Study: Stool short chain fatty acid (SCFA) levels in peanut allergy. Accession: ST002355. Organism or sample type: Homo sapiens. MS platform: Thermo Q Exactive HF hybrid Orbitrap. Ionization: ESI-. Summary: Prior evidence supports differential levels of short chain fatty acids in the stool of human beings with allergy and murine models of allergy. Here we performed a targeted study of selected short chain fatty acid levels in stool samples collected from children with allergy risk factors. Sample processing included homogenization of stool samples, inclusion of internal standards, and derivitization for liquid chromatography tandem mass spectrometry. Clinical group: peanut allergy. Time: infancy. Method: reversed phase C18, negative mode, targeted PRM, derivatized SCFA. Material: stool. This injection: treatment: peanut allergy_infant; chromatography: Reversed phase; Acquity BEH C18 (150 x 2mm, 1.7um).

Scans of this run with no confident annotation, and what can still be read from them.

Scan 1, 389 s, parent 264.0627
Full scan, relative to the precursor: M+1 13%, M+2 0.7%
122.0235(156) C6H4NO2- / 137.0345(170) C6H5N2O2- / 150.0191(50) C7H4NO3- / 152.0454(291) C6H6N3O2- / 161.0346(78) C8H5N2O2- / 177.0661(68) C9H9N2O2- (C2HNO3 lost) / 178.0251(83) C7H4N3O3- (C4H6O2 lost) / 220.0721(999) C10H10N3O3- (CO2 lost) / 264.0626(199) C11H10N3O5- precursor
-> Likely formula C11H11N3O5 ([M-H]-, ion C11H10N3O5-).

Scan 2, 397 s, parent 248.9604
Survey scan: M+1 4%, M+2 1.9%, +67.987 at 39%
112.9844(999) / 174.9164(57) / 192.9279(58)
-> Reads as inorganic or metal-containing ion.

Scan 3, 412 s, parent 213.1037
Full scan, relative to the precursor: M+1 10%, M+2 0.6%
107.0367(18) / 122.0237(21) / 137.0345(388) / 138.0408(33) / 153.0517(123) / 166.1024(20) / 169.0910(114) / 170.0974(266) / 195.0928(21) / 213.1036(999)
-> Neutral losses: HNCO to 170.0974.

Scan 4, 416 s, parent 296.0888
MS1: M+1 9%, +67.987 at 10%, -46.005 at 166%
122.0235(196) C6H4NO2- / 137.0346(283) C6H5N2O2- / 152.0456(414) C6H6N3O2- / 161.0340(66) / 177.0656(69) C9H9N2O2- / 178.0244(63) C7H4N3O3- / 220.0724(999) C10H10N3O3- (C2H4O3 lost) / 222.0520(68) C9H8N3O4- (C3H6O2 lost) / 264.0627(651) / 296.0898(138) C12H14N3O6- precursor
-> Ion formula probably C12H14N3O6-.

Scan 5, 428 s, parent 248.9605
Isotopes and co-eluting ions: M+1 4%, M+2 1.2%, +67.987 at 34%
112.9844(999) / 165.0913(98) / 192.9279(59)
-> Reads as inorganic or metal-containing ion.

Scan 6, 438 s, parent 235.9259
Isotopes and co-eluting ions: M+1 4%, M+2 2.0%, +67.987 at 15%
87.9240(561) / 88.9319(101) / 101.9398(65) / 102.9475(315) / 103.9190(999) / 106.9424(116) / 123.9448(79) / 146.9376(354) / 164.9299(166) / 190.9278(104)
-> Reads as inorganic or metal-containing ion.

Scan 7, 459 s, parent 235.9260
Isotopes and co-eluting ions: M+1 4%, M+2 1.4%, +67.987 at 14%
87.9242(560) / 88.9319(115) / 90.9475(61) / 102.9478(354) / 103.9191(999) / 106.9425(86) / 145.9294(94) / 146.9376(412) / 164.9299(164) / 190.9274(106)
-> Reads as inorganic or metal-containing ion.

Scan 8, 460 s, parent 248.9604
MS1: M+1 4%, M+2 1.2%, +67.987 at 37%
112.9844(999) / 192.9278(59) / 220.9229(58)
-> Reads as salt cluster ion (C4H4O8Na3-).

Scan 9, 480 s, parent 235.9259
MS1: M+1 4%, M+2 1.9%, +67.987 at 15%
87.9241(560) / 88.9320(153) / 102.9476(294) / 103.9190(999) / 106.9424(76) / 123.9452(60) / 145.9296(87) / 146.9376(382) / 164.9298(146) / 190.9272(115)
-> Reads as inorganic or metal-containing ion.

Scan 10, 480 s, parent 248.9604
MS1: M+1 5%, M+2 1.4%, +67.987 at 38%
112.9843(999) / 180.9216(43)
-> Reads as salt cluster ion (C4H4O8Na3-). A better scan would help confirm this.

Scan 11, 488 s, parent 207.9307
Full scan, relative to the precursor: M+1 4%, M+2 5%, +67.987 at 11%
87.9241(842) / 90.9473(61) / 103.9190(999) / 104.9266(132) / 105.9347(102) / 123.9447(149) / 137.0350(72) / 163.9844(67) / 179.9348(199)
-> Reads as inorganic or metal-containing ion.

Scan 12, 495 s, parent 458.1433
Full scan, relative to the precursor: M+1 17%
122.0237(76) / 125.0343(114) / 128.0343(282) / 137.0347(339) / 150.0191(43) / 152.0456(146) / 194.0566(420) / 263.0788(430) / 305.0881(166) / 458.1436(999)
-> Not annotated.

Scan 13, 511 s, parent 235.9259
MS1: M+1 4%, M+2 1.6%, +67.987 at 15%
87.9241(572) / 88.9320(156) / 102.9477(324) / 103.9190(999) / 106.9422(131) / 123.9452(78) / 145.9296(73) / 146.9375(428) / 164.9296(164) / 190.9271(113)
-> Reads as inorganic or metal-containing ion.

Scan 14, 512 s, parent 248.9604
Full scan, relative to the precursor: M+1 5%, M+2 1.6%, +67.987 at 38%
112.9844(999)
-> Reads as inorganic or metal-containing ion.

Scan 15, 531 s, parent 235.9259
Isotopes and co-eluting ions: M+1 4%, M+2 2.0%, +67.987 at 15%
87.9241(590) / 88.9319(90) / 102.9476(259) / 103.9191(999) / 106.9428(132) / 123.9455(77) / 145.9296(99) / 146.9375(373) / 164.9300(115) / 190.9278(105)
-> Reads as inorganic or metal-containing ion.

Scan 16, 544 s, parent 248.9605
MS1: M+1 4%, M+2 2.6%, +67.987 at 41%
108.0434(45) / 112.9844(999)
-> Reads as inorganic or metal-containing ion.

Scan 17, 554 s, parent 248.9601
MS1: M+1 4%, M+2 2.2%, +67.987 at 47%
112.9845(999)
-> Reads as salt cluster ion (C4H4O8Na3-). A better scan would help confirm this.

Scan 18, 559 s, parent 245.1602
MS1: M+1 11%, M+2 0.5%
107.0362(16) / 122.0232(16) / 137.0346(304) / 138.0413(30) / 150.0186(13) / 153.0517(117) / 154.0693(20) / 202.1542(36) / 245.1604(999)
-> Neutral losses: HNCO to 202.1542.

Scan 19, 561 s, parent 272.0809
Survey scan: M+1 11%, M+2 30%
53.0461(44) / 137.0337(116) / 152.0454(55) C6H6N3O2- / 154.8366(46) / 169.9841(44) / 236.1035(999) C11H14N3O3- (HCl lost)
-> Likely formula C11H15N3O3 ([M+Cl]-, ion C11H15ClN3O3-). This ion alone may not settle the call.

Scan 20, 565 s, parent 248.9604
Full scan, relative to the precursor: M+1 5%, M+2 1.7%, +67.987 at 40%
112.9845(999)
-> Reads as inorganic or metal-containing ion. A better scan would help confirm this.

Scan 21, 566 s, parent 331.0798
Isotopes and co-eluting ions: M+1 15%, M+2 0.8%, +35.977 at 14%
92.0254(71) C4H2N3- / 107.0362(74) C4H3N4- / 122.0236(441) C6H4NO2- / 137.0345(999) C6H5N2O2- / 151.0374(80) / 166.0141(53) C7H4NO4- / 178.0253(122) C7H4N3O3- / 194.0434(153) C7H6N4O3-• / 331.0785(139) C13H11N6O5- precursor
-> Likely 1,3-bis(4-nitroanilino)urea, O=C(NNc1ccc([N+](=O)[O-])cc1)NNc1ccc([N+](=O)[O-])cc1 (C13H12N6O5, [M-H]-).
Chance of each structure for C13H12N6O5 [M-H]-: 1,3-bis(4-nitroanilino)urea, O=C(NNc1ccc([N+](=O)[O-])cc1)NNc1ccc([N+](=O)[O-])cc1 (0.72); none of these (0.28)

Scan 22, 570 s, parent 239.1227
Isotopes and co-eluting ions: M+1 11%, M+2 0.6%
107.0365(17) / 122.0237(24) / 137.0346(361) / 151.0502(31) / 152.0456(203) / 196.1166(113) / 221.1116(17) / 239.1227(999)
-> Neutral losses: HNCO to 196.1166.

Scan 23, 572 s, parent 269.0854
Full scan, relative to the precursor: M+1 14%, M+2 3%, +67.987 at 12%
79.9562(8) / 97.8747(7) / 100.0381(9) / 155.9875(21) C6H4O3S-• / 205.1228(164) C13H17O2- (O2S lost) / 269.0854(999) C13H17O4S- precursor
-> Likely 4-heptanoylbenzenesulfonic acid, CCCCCCC(=O)c1ccc(S(=O)(=O)O)cc1 (C13H18O4S, [M-H]-).
Chance of each structure for C13H18O4S [M-H]-: 4-heptanoylbenzenesulfonic acid, CCCCCCC(=O)c1ccc(S(=O)(=O)O)cc1 (0.79); none of these (0.21)

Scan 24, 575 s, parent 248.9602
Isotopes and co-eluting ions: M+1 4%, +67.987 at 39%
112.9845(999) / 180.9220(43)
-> Reads as salt cluster ion (C4H4O8Na3-). A better scan would help confirm this.

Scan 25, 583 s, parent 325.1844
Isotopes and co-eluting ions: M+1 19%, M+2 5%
57.5395(11) / 85.8476(12) / 183.0112(91) C8H7O3S- / 219.8335(15) / 325.1842(999) C18H29O3S- precursor
-> Tentatively Dodecylbenzenesulfonic acid, CCCCCCCCCCCCc1ccc(S(=O)(=O)O)cc1 or a related isomer (C18H30O3S, [M-H]-). Class: Benzene and substituted derivatives. A better scan would help confirm this.
Chance of each structure for C18H30O3S [M-H]-: Dodecylbenzenesulfonic acid, CCCCCCCCCCCCc1ccc(S(=O)(=O)O)cc1 (0.43); 4-dodecan-3-ylbenzenesulfonic acid, CCCCCCCCCC(CC)c1ccc(S(=O)(=O)O)cc1 (0.09); 2-dodecylbenzenesulfonic acid, CCCCCCCCCCCCc1ccccc1S(=O)(=O)O (0.03); 3-dodecylbenzenesulfonic acid, CCCCCCCCCCCCc1cccc(S(=O)(=O)O)c1 (0.03); none of these (0.42)

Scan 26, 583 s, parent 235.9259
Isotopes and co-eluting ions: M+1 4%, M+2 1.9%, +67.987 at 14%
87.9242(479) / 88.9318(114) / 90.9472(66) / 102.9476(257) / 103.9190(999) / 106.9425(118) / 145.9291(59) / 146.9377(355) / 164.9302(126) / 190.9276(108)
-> Reads as inorganic or metal-containing ion.

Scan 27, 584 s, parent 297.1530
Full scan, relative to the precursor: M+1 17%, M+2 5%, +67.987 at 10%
183.0114(166) C8H7O3S- / 184.0189(11) / 297.1529(999) C16H25O3S- precursor
-> Likely formula C16H26O3S ([M-H]-, ion C16H25O3S-).
Chance of each structure for C16H26O3S [M-H]-: 4-decan-3-ylbenzenesulfonic acid, CCCCCCCC(CC)c1ccc(S(=O)(=O)O)cc1 (0.19); 4-decan-2-ylbenzenesulfonic acid, CCCCCCCCC(C)c1ccc(S(=O)(=O)O)cc1 (0.07); 4-decylbenzenesulfonic acid, CCCCCCCCCCc1ccc(S(=O)(=O)O)cc1 (0.05); 4-decan-5-ylbenzenesulfonic acid, CCCCCC(CCCC)c1ccc(S(=O)(=O)O)cc1 (0.04); C10-LAS, CCCCCCC(CCC)c1ccc(S(=O)(=O)O)cc1 (0.04); none of these (0.61)

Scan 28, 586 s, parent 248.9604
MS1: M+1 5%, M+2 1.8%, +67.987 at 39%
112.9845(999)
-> Reads as inorganic or metal-containing ion.

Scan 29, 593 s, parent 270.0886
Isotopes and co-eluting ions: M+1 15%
92.0253(48) C4H2N3- / 117.0339(51) C8H5O- / 122.0236(316) C6H4NO2- / 132.0443(82) C8H6NO- / 137.0347(241) C6H5N2O2- / 150.0187(210) C7H4NO3- / 152.0457(280) C6H6N3O2- / 178.0253(317) C7H4N3O3- (C7H8 lost) / 227.0824(198) C13H11N2O2- (HNCO lost) / 270.0888(999) C14H12N3O3- precursor
-> Likely N'-(4-nitrophenyl)-2-phenylacetohydrazide, O=C(Cc1ccccc1)NNc1ccc([N+](=O)[O-])cc1 (C14H13N3O3, [M-H]-).
Chance of each structure for C14H13N3O3 [M-H]-: N'-(4-nitrophenyl)-2-phenylacetohydrazide, O=C(Cc1ccccc1)NNc1ccc([N+](=O)[O-])cc1 (0.74); none of these (0.26)

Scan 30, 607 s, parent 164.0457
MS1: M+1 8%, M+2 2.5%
96.9682(63) / 116.0369(165) / 119.0238(76) / 122.0238(90) C6H4NO2- (CH2N2 lost) / 133.0398(109) / 136.0264(56) / 136.9311(72) / 137.0346(282) C6H5N2O2- (HCN lost) / 146.0350(999) C7H4N3O- (H2O lost) / 164.0457(304) C7H6N3O2- precursor
-> Ion formula probably C7H6N3O2-. Class: Benzene and substituted derivatives.

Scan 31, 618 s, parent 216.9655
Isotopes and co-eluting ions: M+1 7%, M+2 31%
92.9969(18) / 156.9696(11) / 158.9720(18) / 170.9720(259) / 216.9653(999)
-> Likely formula C6H3ClN2O5 ([M-H]-, ion C6H2ClN2O5-).

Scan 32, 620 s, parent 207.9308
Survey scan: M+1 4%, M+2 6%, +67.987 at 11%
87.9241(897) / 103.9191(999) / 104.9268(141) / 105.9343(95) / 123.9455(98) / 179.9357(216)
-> Reads as inorganic or metal-containing ion.

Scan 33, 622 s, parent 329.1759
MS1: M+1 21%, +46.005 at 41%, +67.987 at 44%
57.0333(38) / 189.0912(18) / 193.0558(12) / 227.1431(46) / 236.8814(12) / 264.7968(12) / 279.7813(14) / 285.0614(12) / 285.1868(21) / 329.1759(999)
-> The ion is C20H25O4-. A better scan would help confirm this.

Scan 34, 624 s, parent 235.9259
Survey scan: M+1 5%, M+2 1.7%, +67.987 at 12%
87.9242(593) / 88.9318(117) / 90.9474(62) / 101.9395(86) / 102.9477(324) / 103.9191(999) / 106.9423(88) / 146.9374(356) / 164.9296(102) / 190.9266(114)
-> Reads as inorganic or metal-containing ion.
